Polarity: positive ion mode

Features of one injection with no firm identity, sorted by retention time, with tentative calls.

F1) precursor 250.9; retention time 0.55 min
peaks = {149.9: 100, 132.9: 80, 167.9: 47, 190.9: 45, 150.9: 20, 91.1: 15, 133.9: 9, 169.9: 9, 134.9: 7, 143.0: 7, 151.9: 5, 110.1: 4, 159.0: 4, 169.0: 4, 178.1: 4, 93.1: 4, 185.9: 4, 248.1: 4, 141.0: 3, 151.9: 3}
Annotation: Reads as inorganic or metal-containing ion. Estimated probability 0.80.

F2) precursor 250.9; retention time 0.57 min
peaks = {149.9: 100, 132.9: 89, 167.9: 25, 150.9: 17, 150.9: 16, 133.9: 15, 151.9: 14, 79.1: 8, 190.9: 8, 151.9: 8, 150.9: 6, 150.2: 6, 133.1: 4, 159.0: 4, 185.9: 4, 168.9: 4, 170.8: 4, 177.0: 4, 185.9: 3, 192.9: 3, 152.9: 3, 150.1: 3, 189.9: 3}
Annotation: Reads as inorganic or metal-containing ion. Estimated probability 0.80.

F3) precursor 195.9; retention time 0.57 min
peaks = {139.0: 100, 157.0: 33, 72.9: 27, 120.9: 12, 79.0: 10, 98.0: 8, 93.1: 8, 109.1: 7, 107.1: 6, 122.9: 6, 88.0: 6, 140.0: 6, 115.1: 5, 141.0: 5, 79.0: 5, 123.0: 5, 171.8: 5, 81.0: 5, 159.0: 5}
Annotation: Reads as inorganic or metal-containing ion. Estimated probability 0.80.

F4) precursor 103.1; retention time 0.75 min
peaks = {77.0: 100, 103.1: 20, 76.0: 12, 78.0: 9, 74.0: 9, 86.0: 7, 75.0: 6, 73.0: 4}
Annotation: Ion C5H11S+, likely [M+H]+ of C5H10S; structure open.

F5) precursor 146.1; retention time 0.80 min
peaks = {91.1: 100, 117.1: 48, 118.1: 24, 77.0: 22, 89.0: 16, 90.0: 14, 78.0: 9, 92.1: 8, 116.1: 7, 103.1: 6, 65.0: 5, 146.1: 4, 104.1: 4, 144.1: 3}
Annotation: Ion formula probably C6H12NOS+. This spectrum alone may not be enough to confirm it. Estimated probability 0.59.

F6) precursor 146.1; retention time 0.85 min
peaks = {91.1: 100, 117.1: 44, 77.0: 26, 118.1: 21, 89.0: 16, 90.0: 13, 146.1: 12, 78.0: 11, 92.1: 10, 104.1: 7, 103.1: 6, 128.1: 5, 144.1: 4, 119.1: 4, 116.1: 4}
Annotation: Ion formula probably C6H12NOS+. This spectrum alone may not be enough to confirm it. Estimated probability 0.73.

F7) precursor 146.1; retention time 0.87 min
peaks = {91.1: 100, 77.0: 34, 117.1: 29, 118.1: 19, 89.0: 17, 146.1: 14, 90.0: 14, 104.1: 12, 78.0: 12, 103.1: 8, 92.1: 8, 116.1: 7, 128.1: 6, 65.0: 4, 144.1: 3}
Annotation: Ion formula probably C6H12NOS+. This spectrum alone may not be enough to confirm it. Estimated probability 0.71.

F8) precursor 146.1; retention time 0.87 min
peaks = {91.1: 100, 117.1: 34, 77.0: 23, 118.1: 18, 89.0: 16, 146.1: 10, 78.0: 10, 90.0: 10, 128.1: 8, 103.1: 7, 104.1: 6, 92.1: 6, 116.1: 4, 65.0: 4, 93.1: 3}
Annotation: Ion formula probably C6H12NOS+. This spectrum alone may not be enough to confirm it. Estimated probability 0.70.

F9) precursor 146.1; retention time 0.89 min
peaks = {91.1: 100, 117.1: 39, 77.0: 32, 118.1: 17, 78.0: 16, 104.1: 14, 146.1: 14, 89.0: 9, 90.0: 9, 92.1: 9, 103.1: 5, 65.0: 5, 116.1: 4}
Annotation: Ion formula probably C6H12NOS+. This spectrum alone may not be enough to confirm it. Estimated probability 0.73.

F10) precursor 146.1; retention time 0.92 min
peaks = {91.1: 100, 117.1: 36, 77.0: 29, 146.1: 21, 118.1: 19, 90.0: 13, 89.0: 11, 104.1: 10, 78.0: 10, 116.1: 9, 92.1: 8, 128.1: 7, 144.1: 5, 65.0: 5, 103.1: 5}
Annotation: Ion formula probably C6H12NOS+. This spectrum alone may not be enough to confirm it. Estimated probability 0.55.

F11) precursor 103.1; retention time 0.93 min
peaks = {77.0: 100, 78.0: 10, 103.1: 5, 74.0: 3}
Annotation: Ion C5H11S+, likely [M+H]+ of C5H10S; structure open. Estimated probability 0.81.
Structure candidates for C5H10S [M+H]+, most likely first: Cyclopentanethiol, SC1CCCC1, p=0.22 | C#CS(C)(C)C, p=0.03 | not listed, p=0.75

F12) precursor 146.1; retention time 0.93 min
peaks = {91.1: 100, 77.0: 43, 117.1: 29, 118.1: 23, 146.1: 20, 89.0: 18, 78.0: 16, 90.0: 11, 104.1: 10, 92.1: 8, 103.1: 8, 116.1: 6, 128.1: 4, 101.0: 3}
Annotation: Ion formula probably C6H12NOS+. This spectrum alone may not be enough to confirm it. Estimated probability 0.71.

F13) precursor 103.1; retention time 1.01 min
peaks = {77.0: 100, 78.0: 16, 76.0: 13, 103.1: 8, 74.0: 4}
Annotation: Ion C5H11S+, likely [M+H]+ of C5H10S; structure open. Estimated probability 0.81.
Structure candidates for C5H10S [M+H]+, most likely first: Cyclopentanethiol, SC1CCCC1, p=0.22 | C#CS(C)(C)C, p=0.03 | not listed, p=0.75

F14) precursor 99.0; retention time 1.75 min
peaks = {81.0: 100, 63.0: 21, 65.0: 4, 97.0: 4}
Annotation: Reads as inorganic or metal-containing ion. This scan alone may not settle the call. Estimated probability 0.77.

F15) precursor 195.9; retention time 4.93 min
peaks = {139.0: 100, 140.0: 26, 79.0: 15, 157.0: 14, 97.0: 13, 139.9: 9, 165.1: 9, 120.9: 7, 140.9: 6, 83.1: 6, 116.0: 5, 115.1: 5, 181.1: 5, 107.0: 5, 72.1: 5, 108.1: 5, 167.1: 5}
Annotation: Reads as inorganic or metal-containing ion. Estimated probability 0.65.
